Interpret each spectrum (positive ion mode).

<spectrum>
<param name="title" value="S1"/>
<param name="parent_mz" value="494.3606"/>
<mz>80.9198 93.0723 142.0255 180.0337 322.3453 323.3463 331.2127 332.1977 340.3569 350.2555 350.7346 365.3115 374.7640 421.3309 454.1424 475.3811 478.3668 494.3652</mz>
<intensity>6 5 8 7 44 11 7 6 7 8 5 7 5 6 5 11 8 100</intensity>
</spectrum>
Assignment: Composition C25H53NO6P+; not identified further. A better scan would help confirm this. It comes off at 9.5 min.

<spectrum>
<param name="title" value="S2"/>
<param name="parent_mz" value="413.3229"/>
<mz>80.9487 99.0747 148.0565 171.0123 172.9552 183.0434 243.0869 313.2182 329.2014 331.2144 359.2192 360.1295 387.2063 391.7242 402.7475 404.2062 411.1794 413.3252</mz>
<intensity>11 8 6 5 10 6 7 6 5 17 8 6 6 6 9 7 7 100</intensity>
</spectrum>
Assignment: Composition C22H46NaO5+; not identified further. Another ion of the same compound would help confirm this. It comes off at 9.5 min.

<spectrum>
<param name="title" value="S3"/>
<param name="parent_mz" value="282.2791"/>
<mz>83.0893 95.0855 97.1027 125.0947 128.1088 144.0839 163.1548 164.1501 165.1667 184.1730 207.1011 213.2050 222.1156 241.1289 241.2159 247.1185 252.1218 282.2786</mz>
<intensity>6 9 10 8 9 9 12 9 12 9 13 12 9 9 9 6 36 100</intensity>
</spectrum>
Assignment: Composition C18H36NO+; not identified further. A better scan would help confirm this. It comes off at 9.6 min.

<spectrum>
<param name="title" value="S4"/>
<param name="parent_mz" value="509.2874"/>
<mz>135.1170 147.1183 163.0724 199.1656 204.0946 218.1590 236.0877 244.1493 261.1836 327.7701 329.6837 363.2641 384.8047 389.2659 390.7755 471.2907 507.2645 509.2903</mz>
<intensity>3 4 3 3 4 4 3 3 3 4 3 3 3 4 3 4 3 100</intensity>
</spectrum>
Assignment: Ion formula probably C29H42NaO6+. A better scan would help confirm this. It comes off at 9.6 min.

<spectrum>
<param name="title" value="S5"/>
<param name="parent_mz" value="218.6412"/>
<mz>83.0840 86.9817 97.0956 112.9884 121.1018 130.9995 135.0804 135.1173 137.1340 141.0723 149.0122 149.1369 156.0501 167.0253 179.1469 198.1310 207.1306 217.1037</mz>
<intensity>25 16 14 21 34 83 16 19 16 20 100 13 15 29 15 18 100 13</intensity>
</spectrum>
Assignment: No formula scored well. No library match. It comes off at 9.6 min.

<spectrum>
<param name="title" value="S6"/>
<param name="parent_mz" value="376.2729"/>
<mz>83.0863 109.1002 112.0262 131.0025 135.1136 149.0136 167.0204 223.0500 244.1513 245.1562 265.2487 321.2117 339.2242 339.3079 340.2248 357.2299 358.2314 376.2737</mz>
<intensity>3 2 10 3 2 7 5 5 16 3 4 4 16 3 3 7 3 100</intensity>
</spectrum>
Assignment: By mass alone: 83.0863 C6H11+. No formula scored well. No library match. It comes off at 9.6 min.

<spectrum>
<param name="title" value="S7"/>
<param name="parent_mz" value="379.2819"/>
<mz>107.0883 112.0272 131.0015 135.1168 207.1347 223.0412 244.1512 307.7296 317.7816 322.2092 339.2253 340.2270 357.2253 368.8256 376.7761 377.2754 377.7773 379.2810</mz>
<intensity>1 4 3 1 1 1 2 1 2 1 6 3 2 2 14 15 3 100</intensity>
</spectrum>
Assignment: Ion formula probably C21H40NaO4+. It comes off at 9.6 min.

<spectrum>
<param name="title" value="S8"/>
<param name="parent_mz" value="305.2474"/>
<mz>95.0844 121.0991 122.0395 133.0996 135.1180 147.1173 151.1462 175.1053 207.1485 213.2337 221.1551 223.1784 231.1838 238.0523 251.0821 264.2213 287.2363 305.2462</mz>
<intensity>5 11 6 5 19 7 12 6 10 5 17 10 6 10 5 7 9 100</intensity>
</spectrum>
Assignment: Composition C20H33O2+; not identified further. It comes off at 9.7 min.

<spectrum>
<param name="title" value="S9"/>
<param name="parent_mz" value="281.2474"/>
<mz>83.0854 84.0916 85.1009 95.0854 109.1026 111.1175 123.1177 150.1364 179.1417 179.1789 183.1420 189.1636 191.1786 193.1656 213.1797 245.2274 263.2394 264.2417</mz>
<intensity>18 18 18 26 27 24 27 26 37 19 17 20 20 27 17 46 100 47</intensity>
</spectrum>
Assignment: Ion C18H33O2+, likely [M+H]+ of C18H32O2; structure open. It comes off at 9.8 min.
Fragment ions: 263.2394 = C18H31O+ (loss of H2O); 245.2274 = C18H29+ (loss of 2 H2O); 191.1786 = C14H23+ (loss of C4H10O2); 179.1789 = C13H23+; 179.1417 = C12H19O+; 123.1177 = C9H15+; 111.1175 = C8H15+; 109.1026 = C8H13+; 95.0854 = C7H11+; 85.1009 = C6H13+; 83.0854 = C6H11+

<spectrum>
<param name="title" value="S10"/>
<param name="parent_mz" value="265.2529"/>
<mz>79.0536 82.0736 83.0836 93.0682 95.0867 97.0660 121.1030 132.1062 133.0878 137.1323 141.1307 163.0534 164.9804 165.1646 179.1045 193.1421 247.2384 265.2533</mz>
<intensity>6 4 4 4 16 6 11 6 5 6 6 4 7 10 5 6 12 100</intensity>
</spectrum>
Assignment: Composition C18H33O+; not identified further. It comes off at 9.8 min.

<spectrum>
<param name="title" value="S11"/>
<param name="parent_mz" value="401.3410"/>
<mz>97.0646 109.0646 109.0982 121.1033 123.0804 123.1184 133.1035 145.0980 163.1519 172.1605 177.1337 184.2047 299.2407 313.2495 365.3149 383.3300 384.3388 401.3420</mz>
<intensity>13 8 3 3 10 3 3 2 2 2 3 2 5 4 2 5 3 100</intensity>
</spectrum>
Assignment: Ion formula probably C27H45O2+. Likely class: Steroids and steroid derivatives. It comes off at 9.8 min.
Structure candidates for C27H44O2 [M+H]+, most likely first: CC(C)CCCC(C)C1(O)CCC2C3CCC4=CC(=O)CCC4(C)C3CCC21C (0.05); CCC(CCC(C)(C)O)C1CCC2C3CCC4=CC(=O)CCC4(C)C3CCC12C (0.03); alfacalcidol, C=C1C(=CC=C2CCCC3(C)C2CCC3C(C)CCCC(C)C)CC(O)CC1O (0.03); other (0.89)
Fragment ions: 401.3420 = C27H45O2+ (precursor); 383.3300 = C27H43O+ (loss of H2O); 313.2495 = C22H33O+ (loss of C5H12O); 123.1184 = C9H15+; 123.0804 = C8H11O+; 109.0646 = C7H9O+; 97.0646 = C6H9O+

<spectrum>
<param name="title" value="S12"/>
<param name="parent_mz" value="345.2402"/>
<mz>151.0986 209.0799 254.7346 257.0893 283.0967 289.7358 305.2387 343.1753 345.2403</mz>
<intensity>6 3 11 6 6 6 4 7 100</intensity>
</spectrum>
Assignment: Composition C20H34NaO3+; not identified further. Another ion of the same compound would help confirm this. It comes off at 9.8 min.

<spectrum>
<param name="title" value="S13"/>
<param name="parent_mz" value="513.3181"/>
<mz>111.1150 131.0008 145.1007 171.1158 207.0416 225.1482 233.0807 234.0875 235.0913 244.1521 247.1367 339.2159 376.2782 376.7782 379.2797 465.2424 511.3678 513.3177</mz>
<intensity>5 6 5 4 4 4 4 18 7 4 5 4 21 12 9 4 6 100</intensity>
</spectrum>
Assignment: Ion C29H46NaO6+, likely [M+Na]+ of C29H46O6; structure open. A better scan would help confirm this. It comes off at 9.9 min.
Fragment ions: 513.3177 = C29H46NaO6+ (precursor); 379.2797 = C21H40NaO4+; 145.1007 = C11H13+

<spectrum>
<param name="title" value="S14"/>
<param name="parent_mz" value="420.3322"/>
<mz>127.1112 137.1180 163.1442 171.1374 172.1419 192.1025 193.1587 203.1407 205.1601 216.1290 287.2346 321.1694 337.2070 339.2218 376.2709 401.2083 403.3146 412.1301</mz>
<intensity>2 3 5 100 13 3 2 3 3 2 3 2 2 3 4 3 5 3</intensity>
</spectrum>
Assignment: Ion formula probably C22H46NO6+. A better scan would help confirm this. It comes off at 9.9 min.
Fragment ions: 376.2709 = C19H38NO6+ (loss of C3H8); 171.1374 = C10H19O2+

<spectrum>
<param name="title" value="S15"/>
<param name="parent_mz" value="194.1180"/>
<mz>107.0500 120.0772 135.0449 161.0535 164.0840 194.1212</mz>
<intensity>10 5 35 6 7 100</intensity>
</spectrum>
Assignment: Neutral losses: C3H9N to 135.0449. Formula candidates: C11H16NO2+ (71% of fragment height). If right, neutral C11H15NO2, [M+H]+. If C11H16NO2+: fragment formulas: 135.0449 C8H7O2+, 107.0500 C7H7O+. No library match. It comes off at 9.9 min.

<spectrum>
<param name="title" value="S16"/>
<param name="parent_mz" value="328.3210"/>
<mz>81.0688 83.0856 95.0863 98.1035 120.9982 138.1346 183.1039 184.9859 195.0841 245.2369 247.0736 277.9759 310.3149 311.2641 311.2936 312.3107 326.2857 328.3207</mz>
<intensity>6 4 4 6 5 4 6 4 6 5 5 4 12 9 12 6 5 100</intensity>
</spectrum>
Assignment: Ion formula probably C20H42NO2+. It comes off at 9.9 min.

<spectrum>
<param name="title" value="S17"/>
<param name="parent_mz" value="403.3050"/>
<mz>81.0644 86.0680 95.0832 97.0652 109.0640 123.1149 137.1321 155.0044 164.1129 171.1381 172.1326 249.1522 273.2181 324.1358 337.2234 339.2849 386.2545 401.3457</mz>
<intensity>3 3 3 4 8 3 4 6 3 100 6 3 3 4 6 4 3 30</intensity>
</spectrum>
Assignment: Ion C22H43O6+, likely [M+H]+ of C22H42O6; structure open. It comes off at 10.0 min.
Structure candidates for C22H42O6 [M+H]+, most likely first: Triethylene glycol bis(2-ethylhexanoate), CCCCC(CC)C(=O)OCCOCCOCCOC(=O)C(CC)CCCC (0.14); other (0.86)
Fragment ions: 171.1381 = C10H19O2+; 137.1321 = C10H17+; 109.0640 = C7H9O+; 97.0652 = C6H9O+

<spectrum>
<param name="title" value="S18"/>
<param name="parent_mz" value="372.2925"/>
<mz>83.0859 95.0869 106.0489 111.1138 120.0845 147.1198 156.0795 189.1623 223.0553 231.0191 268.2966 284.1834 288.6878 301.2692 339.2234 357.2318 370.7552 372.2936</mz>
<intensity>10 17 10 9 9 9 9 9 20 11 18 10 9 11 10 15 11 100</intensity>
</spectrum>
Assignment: Composition C21H42NO2S+; not identified further. A better scan would help confirm this. It comes off at 10.0 min.

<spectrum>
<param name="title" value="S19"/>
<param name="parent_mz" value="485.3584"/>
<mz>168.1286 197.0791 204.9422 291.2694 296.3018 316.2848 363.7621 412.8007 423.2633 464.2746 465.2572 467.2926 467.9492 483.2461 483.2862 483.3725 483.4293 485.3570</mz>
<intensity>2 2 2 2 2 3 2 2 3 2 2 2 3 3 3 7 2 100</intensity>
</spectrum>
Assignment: Ion formula probably C29H50NaO4+. Another ion of the same compound would help confirm this. It comes off at 10.1 min.

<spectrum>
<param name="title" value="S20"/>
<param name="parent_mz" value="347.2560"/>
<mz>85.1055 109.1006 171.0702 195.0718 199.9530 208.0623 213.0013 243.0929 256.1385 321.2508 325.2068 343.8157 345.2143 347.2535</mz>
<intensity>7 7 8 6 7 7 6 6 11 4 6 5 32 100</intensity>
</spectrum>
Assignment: Ion formula probably C20H36NaO3+. A better scan would help confirm this. It comes off at 10.1 min.

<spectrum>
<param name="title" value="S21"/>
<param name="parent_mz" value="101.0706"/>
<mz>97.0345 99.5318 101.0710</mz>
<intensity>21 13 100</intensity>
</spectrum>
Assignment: Ion formula probably C4H9N2O+. A better scan would help confirm this. It comes off at 10.1 min.

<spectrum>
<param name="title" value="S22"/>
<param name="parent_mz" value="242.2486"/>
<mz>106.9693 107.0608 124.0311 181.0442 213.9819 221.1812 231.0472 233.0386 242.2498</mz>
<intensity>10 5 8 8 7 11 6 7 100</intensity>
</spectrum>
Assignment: Composition C15H32NO+; not identified further. A better scan would help confirm this. It comes off at 10.2 min.

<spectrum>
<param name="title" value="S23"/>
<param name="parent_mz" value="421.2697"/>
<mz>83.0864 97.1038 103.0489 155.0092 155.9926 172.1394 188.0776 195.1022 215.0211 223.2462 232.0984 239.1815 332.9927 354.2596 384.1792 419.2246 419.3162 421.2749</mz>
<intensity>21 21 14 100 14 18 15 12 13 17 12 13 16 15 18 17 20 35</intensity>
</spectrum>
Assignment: Ion formula probably C21H42O6P+. A better scan would help confirm this. Much of the strong signal is not assigned to this ion. It comes off at 10.2 min.

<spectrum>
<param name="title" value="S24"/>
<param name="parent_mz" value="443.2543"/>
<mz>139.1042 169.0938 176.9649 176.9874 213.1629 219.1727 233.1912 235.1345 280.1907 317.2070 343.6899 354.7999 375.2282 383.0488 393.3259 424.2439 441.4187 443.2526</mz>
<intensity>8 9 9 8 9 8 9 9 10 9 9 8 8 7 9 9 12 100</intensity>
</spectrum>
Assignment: Ion formula probably C21H41NaO6P+. Another ion of the same compound would help confirm this. It comes off at 10.2 min.

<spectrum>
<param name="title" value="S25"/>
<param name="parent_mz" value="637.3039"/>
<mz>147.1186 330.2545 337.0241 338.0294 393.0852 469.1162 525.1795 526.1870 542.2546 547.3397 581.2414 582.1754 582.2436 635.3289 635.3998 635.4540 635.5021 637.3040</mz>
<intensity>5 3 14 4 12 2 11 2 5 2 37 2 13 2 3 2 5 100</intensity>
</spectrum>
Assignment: Ion formula probably C33H51O8P2+. It comes off at 10.2 min.
Structure candidates for C33H50O8P2 [M+H]+, most likely first: CC(C)(C)c1ccc(OP2(=O)OCC3(CO2)COP(=O)(Oc2ccc(C(C)(C)C)cc2C(C)(C)C)OC3)c(C(C)(C)C)c1 (0.47); other (0.53)
Fragment ions: 637.3040 = C33H51O8P2+ (precursor); 581.2414 = C29H43O8P2+ (loss of C4H8); 525.1795 = C25H35O8P2+; 469.1162 = C21H27O8P2+; 393.0852 = C15H23O8P2+

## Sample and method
Organism: Mus musculus
Mass spectrometer: maXis
Preparation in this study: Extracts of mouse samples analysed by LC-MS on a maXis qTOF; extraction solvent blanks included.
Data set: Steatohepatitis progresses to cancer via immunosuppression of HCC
